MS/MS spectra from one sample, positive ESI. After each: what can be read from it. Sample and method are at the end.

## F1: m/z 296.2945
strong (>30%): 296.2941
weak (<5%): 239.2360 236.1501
Ion formula probably C19H38NO+. May be an in-source fragment. Estimated probability 0.54. RT = 9.2 min

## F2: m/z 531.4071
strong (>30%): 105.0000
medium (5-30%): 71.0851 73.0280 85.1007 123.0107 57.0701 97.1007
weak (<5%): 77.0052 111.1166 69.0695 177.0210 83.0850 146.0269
Main product ions: 123.0107 C3H7O3S+, 105.0000 C3H5O2S+, 85.1007 C6H13+, 73.0280 C3H5O2+, 71.0851 C5H11+, 57.0701 C4H9+. Likely CCCCCCCCCCCCOC(=O)CCSCCC(=O)OCCCCCCC(O)CCCCC or a close isomer (C30H58O5S, [M+H]+). Likely class: Carboxylic acids and derivatives. Estimated probability 0.86. RT = 13.0 min.
Possible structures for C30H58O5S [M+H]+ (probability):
- Didodecyl 3,3'-sulphinylbispropionate, CCCCCCCCCCCCOC(=O)CC[S+]([O-])CCC(=O)OCCCCCCCCCCCC: 0.30
- CCCCCCCCCCCCOC(=O)CCSCCC(=O)OCCCCCCC(O)CCCCC: 0.05
- CCCCCCCCCCCCOC(=O)CCSCC(O)C(=O)OCCCCCCCCCCCC: 0.04
- CC(C)CCCCCCCCCOC(=O)CC[S+]([O-])CCC(=O)OCCCCCCCCCC(C)C (in silico): 0.03
- CCCCCCCCCCCCOC(=O)CCSCCC(=O)OCCCCCCCCCCCCO (in silico): 0.03
- something else: 0.55

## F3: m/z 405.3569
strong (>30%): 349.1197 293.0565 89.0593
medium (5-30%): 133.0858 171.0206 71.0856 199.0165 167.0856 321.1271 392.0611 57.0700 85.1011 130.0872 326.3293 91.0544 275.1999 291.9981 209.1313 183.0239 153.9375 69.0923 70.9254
Ion formula C23H49O5+; adduct and structure open. A better scan would help confirm this. RT = 11.2 min

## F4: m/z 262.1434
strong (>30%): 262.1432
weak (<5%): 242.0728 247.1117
Ion formula probably C15H20NO3+. This ion alone may not settle the call. RT = 9.7 min

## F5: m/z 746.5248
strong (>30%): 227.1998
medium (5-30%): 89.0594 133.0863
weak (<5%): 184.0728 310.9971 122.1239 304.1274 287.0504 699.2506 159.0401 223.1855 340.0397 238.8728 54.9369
Tentatively CCCCCCCCCCCC(=O)OCCOCCOCCOCCOCCOCCOCCOCCOCCOCCOCCOCCO or a related isomer (C36H72O14, [M+NH4]+). Likely class: Fatty Acyls. Estimated probability 0.68. RT = 9.8 min.
Possible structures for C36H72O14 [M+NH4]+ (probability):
- CCCCCCCCCCCC(=O)OCCOCCOCCOCCOCCOCCOCCOCCOCCOCCOCCOCCO: 0.68
- something else: 0.32

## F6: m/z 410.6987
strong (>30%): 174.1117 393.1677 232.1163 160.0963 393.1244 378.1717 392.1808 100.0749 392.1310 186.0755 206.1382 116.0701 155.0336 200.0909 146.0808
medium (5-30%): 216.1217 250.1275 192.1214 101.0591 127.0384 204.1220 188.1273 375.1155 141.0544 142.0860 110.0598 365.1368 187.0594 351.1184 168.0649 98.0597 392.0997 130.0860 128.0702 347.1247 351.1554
By mass alone: 174.1117 C8H16NO3+, 160.0963 C7H14NO3+, 100.0749 C5H10NO+. No formula scored well. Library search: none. RT = 0.6 min

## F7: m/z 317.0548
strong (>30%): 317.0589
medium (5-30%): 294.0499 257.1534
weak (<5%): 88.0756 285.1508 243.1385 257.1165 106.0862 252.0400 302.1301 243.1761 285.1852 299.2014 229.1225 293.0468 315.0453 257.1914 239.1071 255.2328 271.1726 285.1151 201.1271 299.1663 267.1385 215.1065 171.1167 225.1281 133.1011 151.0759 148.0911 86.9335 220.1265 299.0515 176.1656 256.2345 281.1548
By mass alone: 106.0862 C4H12NO2+, 88.0756 C4H10NO+. No formula scored well. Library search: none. RT = 9.5 min

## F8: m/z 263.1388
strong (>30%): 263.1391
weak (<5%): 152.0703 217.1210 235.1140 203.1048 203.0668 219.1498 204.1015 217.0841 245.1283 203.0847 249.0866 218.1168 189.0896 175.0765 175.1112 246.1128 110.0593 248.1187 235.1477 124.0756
Neutral losses: NH3 to 246.1128, H2O to 245.1283, CH3NO to 218.1168. Peaks explained: 217.0841 C13H13O3+, 204.1015 C12H14NO2+, 152.0703 C8H10NO2+. Likely formula C14H18N2O3 ([M+H]+, ion C14H19N2O3+). RT = 4.1 min

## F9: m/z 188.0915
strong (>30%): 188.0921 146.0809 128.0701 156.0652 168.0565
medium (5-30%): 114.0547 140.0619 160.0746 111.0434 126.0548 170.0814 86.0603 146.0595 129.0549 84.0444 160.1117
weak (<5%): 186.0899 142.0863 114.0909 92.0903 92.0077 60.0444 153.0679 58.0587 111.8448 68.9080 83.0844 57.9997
Neutral losses: H2O to 170.0814, CH4O to 156.0652, C2H2O to 146.0809, C2H4O2 to 128.0701. Likely formula C8H13NO4 ([M+H]+, ion C8H14NO4+). Estimated probability 0.82. RT = 1.5 min.
Possible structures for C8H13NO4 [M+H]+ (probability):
- methyl (2S,4R)-1-acetyl-4-hydroxypyrrolidine-2-carboxylate, COC(=O)C1CC(O)CN1C(C)=O: 0.05
- methyl (Z)-2-acetamido-4-methoxybut-2-enoate, COCC=C(NC(C)=O)C(=O)OC: 0.05
- something else: 0.90

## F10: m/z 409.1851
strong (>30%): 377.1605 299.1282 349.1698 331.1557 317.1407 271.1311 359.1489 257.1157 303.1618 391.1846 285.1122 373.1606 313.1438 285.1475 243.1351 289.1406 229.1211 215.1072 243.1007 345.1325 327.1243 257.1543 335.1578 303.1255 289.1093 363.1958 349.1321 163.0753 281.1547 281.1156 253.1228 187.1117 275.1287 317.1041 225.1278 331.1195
Neutral losses: C6H12O6 to 229.1211. Ion formula C21H29O8+; adduct and structure open. This ion alone may not settle the call. RT = 7.6 min

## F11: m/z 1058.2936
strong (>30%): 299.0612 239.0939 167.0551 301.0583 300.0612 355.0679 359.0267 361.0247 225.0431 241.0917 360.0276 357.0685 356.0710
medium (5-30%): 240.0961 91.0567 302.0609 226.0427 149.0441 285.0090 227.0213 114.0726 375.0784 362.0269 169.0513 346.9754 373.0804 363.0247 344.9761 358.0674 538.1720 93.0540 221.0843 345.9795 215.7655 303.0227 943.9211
By mass alone: 149.0441 C5H9O5+, 93.0540 C3H9O3+. No formula scored well. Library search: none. RT = 13.6 min

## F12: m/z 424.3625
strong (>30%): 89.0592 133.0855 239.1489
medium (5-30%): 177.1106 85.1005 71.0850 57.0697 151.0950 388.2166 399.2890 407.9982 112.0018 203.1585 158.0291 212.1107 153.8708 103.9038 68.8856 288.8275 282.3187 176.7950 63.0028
Likely Laureth-5, CCCCCCCCCCCCOCCOCCOCCOCCOCCO or a close isomer (C22H46O6, [M+NH4]+). Likely class: Organooxygen compounds. Estimated probability 0.72. RT = 10.3 min.
Possible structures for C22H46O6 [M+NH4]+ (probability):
- Laureth-5, CCCCCCCCCCCCOCCOCCOCCOCCOCCO: 0.23
- CCCCCCCCCCC(C)OCCOCCOCCOCCOCCO: 0.17
- CCCCCCCCCC(CC)OCCOCCOCCOCCOCCO: 0.09
- CCCCCCCC(CCCC)OCCOCCOCCOCCOCCO: 0.04
- something else: 0.47

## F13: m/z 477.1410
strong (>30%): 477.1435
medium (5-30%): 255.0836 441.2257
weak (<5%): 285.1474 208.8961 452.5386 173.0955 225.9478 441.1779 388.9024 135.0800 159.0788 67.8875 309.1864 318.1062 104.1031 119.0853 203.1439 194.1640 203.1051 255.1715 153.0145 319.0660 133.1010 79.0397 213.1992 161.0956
By mass alone: 135.0800 C9H11O+, 133.1010 C10H13+, 119.0853 C9H11+. No formula scored well. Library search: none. RT = 9.8 min

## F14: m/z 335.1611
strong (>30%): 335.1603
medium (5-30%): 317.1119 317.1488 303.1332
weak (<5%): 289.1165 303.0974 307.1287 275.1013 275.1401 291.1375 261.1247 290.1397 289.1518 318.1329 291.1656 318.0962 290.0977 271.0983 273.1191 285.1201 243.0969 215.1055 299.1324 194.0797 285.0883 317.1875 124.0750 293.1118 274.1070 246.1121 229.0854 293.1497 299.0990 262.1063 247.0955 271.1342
Neutral losses: H2O to 317.1488, C2H4 to 307.1287, CH4O to 303.1332, C2H4O2 to 275.1401. By mass alone: 124.0750 C7H10NO+. No formula scored well. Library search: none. RT = 3.1 min

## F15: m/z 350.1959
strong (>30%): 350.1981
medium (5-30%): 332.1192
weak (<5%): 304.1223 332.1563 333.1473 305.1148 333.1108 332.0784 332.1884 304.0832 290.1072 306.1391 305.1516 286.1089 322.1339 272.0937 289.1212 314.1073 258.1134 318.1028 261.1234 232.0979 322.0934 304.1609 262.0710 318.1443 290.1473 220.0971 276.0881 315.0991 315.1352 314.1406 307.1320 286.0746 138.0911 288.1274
By mass alone: 138.0911 C8H12NO+. No formula scored well. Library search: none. RT = 2.0 min

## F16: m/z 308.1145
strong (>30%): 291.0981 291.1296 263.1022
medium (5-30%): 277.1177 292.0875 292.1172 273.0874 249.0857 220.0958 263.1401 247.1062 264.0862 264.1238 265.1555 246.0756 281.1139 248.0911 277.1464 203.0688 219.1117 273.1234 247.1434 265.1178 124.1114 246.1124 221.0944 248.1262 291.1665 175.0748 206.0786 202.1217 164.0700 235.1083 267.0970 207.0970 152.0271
Likely metal adduct ion. Estimated probability 0.58. RT = 1.2 min

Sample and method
Source given for the study: environmental samples
MS platform: Q Exactive
Study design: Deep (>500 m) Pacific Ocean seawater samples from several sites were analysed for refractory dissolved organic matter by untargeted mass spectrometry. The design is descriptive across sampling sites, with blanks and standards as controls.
Setting: California Current Ecosystem, deep water (>500 m)
Material: deep seawater dissolved organic matter
Study: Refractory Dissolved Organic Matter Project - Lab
